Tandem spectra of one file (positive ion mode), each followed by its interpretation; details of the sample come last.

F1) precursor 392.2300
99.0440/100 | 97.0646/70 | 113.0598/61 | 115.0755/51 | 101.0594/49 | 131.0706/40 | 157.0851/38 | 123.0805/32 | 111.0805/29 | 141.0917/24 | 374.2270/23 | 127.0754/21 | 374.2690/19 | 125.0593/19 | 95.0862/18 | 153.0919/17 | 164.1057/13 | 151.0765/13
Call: Best ion formula, uncertain: C18H34NO8+. Retention 136 s.

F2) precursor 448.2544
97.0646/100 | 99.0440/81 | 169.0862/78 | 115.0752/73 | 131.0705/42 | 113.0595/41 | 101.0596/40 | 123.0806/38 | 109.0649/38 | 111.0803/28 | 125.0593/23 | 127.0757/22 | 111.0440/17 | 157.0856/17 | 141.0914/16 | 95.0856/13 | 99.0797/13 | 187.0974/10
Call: Best ion formula, uncertain: C21H38NO9+. Retention 138 s.

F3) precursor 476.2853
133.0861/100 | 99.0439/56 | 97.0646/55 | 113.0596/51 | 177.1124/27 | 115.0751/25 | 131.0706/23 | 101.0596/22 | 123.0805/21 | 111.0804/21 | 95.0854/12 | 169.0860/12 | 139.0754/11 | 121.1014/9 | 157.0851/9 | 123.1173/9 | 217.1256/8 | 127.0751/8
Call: Best ion formula, uncertain: C23H42NO9+. Retention 142 s.

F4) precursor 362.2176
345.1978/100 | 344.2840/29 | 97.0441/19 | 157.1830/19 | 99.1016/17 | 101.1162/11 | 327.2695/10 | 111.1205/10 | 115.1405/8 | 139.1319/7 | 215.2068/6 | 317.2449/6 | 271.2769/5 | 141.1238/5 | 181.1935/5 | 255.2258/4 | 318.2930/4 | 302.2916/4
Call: The ion is C17H32NO7+. This scan alone may not settle the call. Retention 145 s.

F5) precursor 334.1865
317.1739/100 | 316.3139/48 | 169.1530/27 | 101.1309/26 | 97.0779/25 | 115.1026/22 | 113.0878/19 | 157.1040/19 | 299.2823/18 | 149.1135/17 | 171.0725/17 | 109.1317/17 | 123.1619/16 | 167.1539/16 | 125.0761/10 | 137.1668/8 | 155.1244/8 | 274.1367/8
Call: Small ions: 167.1539 C10H19N2+. Retention 145 s.

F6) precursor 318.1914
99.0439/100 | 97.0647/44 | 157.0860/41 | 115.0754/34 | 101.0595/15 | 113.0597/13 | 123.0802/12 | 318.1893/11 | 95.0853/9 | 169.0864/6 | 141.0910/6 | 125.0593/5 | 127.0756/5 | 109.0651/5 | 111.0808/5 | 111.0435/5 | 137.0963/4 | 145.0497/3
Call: Likely formula C15H24O6 ([M+NH4]+, ion C15H28NO6+). Retention 145 s.
Ranked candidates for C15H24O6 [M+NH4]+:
- CC=COC1C(C2COC(C)(C)O2)OC2OC(C)(C)OC21, p=11%
- other, p=89%

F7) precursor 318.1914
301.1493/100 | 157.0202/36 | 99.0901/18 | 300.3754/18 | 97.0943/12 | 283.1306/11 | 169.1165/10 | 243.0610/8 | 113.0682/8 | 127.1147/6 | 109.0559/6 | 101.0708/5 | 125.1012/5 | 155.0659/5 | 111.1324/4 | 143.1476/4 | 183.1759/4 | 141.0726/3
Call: The ion is C15H28NO6+. This scan alone may not settle the call. Retention 145 s.

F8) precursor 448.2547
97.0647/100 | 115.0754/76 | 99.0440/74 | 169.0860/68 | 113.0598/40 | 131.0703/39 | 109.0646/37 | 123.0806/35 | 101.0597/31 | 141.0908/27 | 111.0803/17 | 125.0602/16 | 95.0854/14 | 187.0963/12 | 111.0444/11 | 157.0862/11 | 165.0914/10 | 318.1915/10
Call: Best ion formula, uncertain: C21H38NO9+. Retention 147 s.

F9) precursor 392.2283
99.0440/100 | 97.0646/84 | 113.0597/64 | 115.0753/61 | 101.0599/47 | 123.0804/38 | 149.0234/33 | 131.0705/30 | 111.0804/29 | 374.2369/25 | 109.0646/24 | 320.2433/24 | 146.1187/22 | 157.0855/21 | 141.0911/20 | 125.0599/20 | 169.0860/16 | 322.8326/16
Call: Best ion formula, uncertain: C18H34NO8+. Retention 148 s.

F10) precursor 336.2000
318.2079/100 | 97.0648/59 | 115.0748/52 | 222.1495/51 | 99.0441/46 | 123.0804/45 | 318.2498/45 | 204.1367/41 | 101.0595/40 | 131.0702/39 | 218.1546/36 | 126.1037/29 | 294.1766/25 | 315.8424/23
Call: Best ion formula, uncertain: C15H30NO7+. This ion alone may not settle the call. Retention 148 s.

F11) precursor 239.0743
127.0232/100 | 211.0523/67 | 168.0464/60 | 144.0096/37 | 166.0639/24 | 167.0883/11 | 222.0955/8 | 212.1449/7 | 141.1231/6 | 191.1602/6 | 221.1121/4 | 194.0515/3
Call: Best ion formula, uncertain: C10H9F2N4O+. This scan alone may not settle the call. Some main peaks are unassigned, so the spectrum may be mixed. Retention 150 s.

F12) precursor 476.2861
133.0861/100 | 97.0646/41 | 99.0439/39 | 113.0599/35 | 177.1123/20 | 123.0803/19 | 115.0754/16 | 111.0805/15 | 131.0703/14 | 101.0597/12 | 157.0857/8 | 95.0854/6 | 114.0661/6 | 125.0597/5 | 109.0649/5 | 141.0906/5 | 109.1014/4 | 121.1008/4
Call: Best ion formula, uncertain: C23H42NO9+. Retention 151 s.

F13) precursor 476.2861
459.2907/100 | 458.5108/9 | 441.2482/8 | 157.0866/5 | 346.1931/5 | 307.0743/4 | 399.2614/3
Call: Best ion formula, uncertain: C23H42NO9+. This scan alone may not settle the call. Some main peaks are unassigned, so the spectrum may be mixed. Retention 151 s.

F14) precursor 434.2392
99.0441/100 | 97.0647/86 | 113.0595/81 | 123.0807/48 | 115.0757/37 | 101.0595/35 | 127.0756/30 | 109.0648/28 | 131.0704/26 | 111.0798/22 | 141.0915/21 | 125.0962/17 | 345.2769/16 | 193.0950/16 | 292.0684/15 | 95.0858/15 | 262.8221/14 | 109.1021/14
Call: Best ion formula, uncertain: C20H36NO9+. Retention 151 s.

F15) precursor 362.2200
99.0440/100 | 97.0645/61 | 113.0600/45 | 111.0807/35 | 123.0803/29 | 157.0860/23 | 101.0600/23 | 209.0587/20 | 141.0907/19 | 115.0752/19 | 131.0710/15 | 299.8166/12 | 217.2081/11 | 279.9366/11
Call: Small ions: 157.0860 C8H13O3+, 131.0710 C6H11O3+, 113.0600 C6H9O2+, 111.0807 C7H11O+, 101.0600 C5H9O2+. Retention 154 s.

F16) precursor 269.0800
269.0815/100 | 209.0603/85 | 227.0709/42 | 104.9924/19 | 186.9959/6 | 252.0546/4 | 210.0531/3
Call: Best ion formula, uncertain: C16H13O4+. Retention 155 s.

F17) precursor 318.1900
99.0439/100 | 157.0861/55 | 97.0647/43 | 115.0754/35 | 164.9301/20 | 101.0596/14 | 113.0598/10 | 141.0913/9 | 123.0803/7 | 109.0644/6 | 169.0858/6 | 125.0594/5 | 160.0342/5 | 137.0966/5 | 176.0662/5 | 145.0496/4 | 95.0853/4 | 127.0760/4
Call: Likely formula C15H24O6 ([M+NH4]+, ion C15H28NO6+). Retention 157 s.
Ranked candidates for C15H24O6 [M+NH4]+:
- CC=COC1C(C2COC(C)(C)O2)OC2OC(C)(C)OC21, p=11%
- other, p=89%

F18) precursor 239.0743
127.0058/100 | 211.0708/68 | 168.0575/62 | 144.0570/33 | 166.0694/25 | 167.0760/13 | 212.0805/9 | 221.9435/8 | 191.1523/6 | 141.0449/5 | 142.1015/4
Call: [M+H]+ of C10H8F2N4O, probably Rufinamide, NC(=O)c1cn(Cc2c(F)cccc2F)nn1. Retention 160 s.
Ranked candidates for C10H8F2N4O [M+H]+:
- Rufinamide, NC(=O)c1cn(Cc2c(F)cccc2F)nn1, p=78%
- other, p=22%

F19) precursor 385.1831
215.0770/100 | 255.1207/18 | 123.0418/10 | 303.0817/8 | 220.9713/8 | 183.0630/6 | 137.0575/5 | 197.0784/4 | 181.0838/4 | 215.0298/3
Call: Best ion formula, uncertain: C17H30NaO8+. This ion alone may not settle the call. Retention 160 s.

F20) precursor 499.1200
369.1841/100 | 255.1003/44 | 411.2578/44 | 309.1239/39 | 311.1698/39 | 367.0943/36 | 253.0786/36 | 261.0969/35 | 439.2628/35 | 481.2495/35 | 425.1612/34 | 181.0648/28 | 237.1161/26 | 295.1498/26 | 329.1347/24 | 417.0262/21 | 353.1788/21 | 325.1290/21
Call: Best ion formula, uncertain: C20H16F4N8NaO2+. This ion alone may not settle the call. Retention 168 s.

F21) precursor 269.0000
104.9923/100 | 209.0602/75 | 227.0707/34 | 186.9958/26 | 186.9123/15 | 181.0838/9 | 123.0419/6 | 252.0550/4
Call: Reads as salt cluster ion (C6H9O6Na4+). This scan alone may not settle the call. Retention 169 s.

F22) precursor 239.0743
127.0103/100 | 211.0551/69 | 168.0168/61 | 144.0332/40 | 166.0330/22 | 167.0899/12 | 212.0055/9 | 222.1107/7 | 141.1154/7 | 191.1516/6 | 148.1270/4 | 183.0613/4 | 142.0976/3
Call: [M+H]+ of C10H8F2N4O, probably Rufinamide, NC(=O)c1cn(Cc2c(F)cccc2F)nn1. This scan alone may not settle the call. Retention 171 s.
Ranked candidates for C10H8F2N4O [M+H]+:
- Rufinamide, NC(=O)c1cn(Cc2c(F)cccc2F)nn1, p=85%
- other, p=15%

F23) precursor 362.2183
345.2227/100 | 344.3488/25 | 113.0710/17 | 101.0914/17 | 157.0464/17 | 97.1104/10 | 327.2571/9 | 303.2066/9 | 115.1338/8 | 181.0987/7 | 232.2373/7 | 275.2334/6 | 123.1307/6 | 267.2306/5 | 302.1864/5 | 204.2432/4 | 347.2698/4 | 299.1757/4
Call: Best ion formula, uncertain: C17H32NO7+. This scan alone may not settle the call. Retention 173 s.

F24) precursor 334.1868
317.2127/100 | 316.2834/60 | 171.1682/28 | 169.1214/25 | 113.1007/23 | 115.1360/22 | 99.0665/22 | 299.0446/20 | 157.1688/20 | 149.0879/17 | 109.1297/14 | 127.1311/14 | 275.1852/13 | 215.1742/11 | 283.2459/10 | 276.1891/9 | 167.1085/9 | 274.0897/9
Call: The ion is C15H28NO7+. This scan alone may not settle the call. Retention 175 s.

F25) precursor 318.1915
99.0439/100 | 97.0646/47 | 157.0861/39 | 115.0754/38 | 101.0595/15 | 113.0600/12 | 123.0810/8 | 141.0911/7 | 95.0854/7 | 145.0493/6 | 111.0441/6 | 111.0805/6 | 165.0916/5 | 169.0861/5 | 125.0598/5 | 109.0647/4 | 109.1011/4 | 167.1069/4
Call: Likely formula C15H24O6 ([M+NH4]+, ion C15H28NO6+). Retention 175 s.
Ranked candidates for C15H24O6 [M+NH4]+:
- CC=COC1C(C2COC(C)(C)O2)OC2OC(C)(C)OC21, p=11%
- other, p=89%

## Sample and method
Source: Homo sapiens
Instrument: LTQ Velos ETD
Material: blood plasma
Clinical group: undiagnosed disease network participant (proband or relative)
Method: LC-MS/MS lipidomics, positive mode
Study: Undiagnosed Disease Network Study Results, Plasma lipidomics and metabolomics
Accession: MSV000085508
